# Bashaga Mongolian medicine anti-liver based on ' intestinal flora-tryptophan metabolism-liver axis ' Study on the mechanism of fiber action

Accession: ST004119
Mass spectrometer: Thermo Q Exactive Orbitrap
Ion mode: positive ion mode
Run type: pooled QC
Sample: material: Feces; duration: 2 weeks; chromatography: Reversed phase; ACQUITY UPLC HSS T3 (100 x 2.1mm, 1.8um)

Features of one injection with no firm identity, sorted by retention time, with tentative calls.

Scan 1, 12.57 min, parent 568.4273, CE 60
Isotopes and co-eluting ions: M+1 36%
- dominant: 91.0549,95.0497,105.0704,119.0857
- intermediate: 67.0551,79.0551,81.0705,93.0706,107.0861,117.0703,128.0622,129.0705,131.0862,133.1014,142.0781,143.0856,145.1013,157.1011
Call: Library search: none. No confident formula. Small ions: 133.1014 C10H13+, 131.0862 C10H11+, 129.0705 C10H9+, 119.0857 C9H11+, 117.0703 C9H9+, 107.0861 C8H11+, 105.0704 C8H9+, 95.0497 C6H7O+, 93.0706 C7H9+, 91.0549 C7H7+, 81.0705 C6H9+, 79.0551 C6H7+, 67.0551 C5H7+. Commonly read as 91.0549 (benzyl or tropylium), though other structures fit.

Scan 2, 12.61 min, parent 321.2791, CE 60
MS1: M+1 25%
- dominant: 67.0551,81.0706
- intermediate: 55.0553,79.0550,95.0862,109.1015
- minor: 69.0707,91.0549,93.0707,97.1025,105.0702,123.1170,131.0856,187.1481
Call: A weak lead: FA 21:3, C21H36O2, [M+H]+.
Peak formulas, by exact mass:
  m/z 123.1170 C9H15+
  m/z 109.1015 C8H13+
  m/z 105.0702 C8H9+
  m/z 95.0862 C7H11+
  m/z 93.0707 C7H9+
  m/z 91.0549 C7H7+
  m/z 81.0706 C6H9+
  m/z 79.0550 C6H7+
  m/z 69.0707 C5H9+
  m/z 67.0551 C5H7+
  m/z 55.0553 C4H7+

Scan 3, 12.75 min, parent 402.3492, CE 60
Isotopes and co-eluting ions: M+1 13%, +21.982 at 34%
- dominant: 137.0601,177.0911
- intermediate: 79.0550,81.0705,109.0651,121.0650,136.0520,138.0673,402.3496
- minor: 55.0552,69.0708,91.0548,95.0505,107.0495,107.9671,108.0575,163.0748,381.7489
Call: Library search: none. No confident formula. Small ions: 138.0673 C6H8N3O+, 121.0650 C8H9O+, 109.0651 C7H9O+, 107.0495 C7H7O+, 91.0548 C7H7+, 81.0705 C6H9+, 79.0550 C6H7+, 69.0708 C5H9+.

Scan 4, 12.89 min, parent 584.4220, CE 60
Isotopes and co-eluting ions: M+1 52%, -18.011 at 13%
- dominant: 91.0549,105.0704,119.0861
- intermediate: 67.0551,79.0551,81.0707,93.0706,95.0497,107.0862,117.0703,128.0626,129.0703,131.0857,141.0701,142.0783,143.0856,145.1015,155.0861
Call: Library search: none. Ranked ion formulas (unconfirmed): C38H54N3O2+ 0.28. Small ions: 155.0861 C12H11+, 145.1015 C11H13+, 131.0857 C10H11+, 129.0703 C10H9+, 119.0861 C9H11+, 117.0703 C9H9+, 107.0862 C8H11+, 105.0704 C8H9+, 95.0497 C6H7O+, 93.0706 C7H9+, 91.0549 C7H7+, 81.0707 C6H9+, 79.0551 C6H7+, 67.0551 C5H7+. Commonly read as 91.0549 (benzyl or tropylium), though other structures fit.

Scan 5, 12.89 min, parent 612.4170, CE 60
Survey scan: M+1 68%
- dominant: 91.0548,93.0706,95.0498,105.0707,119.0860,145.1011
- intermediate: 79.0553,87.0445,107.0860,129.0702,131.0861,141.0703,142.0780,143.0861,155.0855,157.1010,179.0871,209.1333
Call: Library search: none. No confident formula. Small ions: 143.0861 C11H11+, 141.0703 C11H9+, 131.0861 C10H11+, 129.0702 C10H9+, 119.0860 C9H11+, 107.0860 C8H11+, 105.0707 C8H9+, 95.0498 C6H7O+, 93.0706 C7H9+, 91.0548 C7H7+, 87.0445 C4H7O2+. Commonly read as 91.0548 (benzyl or tropylium), though other structures fit.
